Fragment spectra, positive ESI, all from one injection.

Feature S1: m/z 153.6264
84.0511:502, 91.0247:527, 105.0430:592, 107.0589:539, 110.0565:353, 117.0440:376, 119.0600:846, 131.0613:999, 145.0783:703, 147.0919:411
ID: No confident match or formula. Retention time: 153 s.

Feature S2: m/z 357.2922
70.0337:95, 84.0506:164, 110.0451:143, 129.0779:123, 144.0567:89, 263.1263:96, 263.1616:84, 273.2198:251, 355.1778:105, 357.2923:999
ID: No annotation. Retention time: 155 s.

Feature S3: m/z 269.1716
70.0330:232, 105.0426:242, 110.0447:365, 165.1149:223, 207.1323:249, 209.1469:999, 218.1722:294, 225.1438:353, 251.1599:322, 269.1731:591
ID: Neutral losses: H2O to 251.1599. Retention time: 158 s.

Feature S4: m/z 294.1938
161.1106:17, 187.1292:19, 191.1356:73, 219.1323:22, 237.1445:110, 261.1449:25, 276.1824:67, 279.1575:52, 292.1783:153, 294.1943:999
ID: Neutral losses: H2O to 276.1824. Retention time: 163 s.

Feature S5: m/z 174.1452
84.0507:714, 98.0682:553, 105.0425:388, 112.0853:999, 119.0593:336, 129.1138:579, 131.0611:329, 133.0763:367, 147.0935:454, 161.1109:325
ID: Unassigned. Retention time: 164 s.

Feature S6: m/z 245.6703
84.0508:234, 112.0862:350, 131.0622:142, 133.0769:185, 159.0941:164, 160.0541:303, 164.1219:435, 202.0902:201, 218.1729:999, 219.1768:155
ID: No annotation. Retention time: 168 s.

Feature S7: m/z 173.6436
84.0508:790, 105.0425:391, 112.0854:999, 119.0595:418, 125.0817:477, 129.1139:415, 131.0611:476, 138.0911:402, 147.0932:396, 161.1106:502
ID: Unassigned. Retention time: 168 s.

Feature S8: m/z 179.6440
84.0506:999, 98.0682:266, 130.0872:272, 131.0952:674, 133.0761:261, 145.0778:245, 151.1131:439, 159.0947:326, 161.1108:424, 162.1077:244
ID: Unassigned. Retention time: 174 s.

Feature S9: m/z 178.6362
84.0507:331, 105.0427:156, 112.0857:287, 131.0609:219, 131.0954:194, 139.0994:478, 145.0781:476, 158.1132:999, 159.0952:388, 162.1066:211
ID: Unknown. Retention time: 178 s.

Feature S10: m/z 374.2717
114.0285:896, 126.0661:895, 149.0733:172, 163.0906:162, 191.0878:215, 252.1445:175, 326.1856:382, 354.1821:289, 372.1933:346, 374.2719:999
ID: Low-mass fragments fit 126.0661 C5H8N3O+. Retention time: 181 s.

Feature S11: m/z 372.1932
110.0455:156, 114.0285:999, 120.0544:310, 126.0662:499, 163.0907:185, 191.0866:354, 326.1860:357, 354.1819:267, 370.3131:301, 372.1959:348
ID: Tentative composition C20H26N3O4+. Retention time: 182 s.

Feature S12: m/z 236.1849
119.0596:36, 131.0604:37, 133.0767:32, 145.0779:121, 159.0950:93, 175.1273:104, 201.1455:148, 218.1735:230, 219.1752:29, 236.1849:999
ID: Neutral losses: H2O to 218.1735. Low-mass fragments fit 119.0596 C7H7N2+. Retention time: 183 s.

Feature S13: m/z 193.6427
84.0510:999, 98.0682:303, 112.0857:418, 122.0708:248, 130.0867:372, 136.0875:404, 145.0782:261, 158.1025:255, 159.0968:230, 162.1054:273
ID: No annotation. Retention time: 185 s.

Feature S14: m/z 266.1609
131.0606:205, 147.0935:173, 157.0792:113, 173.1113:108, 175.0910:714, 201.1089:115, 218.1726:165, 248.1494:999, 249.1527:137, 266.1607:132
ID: Neutral losses: H2O to 248.1494. Low-mass fragments fit 131.0606 C8H7N2+. Retention time: 185 s.

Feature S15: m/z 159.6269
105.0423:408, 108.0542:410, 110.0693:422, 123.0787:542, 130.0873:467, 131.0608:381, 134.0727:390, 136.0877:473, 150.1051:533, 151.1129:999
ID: Unknown. Retention time: 188 s.

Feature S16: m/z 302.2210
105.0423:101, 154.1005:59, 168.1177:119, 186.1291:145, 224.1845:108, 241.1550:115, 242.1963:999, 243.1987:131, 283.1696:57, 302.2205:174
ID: No annotation. Retention time: 191 s.

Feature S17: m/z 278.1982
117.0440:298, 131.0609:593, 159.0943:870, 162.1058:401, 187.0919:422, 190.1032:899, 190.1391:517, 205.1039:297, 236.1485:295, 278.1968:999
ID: Low-mass fragments fit 117.0440 C7H5N2+. Retention time: 191 s.

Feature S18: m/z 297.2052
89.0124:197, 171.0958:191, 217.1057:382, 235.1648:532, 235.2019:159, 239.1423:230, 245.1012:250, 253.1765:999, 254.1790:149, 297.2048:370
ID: No confident match or formula. Retention time: 193 s.

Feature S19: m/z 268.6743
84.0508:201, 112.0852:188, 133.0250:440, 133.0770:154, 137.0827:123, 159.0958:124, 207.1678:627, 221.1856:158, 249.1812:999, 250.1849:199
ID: Unassigned. Retention time: 194 s.

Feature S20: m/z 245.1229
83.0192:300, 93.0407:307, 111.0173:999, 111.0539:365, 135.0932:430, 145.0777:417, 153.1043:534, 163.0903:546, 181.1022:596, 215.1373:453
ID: Unknown. Retention time: 196 s.

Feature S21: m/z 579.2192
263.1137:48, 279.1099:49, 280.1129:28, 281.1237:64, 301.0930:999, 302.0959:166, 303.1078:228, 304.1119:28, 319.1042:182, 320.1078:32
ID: Candidate ion formulas, none certain: C27H35N2O12+ (97% of fragment height). Retention time: 201 s.

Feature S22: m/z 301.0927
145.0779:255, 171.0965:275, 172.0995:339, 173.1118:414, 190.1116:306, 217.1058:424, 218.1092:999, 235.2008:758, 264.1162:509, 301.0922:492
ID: Not annotated. Retention time: 201 s.

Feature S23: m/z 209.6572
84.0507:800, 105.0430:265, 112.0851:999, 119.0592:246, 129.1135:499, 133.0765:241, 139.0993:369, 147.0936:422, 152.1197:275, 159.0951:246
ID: No annotation. Retention time: 204 s.

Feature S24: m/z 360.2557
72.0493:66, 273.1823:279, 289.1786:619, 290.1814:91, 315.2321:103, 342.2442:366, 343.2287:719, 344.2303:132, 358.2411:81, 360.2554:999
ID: Neutral losses: NH3 to 343.2287, H2O to 342.2442. Retention time: 205 s.

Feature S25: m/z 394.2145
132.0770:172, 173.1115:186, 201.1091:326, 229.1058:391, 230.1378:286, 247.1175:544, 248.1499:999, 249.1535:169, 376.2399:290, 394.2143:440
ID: Unknown. Retention time: 207 s.

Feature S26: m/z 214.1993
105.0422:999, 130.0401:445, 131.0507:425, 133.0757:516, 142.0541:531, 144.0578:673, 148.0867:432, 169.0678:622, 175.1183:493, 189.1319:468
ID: Not annotated. Retention time: 209 s.

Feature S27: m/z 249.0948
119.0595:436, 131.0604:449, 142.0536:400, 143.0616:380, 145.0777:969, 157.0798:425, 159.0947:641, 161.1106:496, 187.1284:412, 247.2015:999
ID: No annotation. Retention time: 212 s.

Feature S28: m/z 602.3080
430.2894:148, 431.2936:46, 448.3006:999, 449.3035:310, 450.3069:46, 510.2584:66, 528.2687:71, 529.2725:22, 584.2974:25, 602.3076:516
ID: Candidate ion formulas, none certain: C31H44N3O9+ (96% of fragment height). Retention time: 214 s.

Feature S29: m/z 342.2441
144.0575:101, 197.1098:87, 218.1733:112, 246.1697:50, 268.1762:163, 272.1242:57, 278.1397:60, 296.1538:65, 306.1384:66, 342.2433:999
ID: Unknown. Retention time: 214 s.

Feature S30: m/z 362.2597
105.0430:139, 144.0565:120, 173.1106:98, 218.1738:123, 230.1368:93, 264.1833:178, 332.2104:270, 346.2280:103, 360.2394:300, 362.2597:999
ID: Not annotated. Retention time: 216 s.

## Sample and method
Species: Cortinarius albogfragrans
Instrument: impact HD
Run details: material: mushroom fruiting body tissue; extract: methanol; setting: wild collected, mushroom festival, rural
Data set: Mount Pisgah Mushrooms 2019 Samples
Accession: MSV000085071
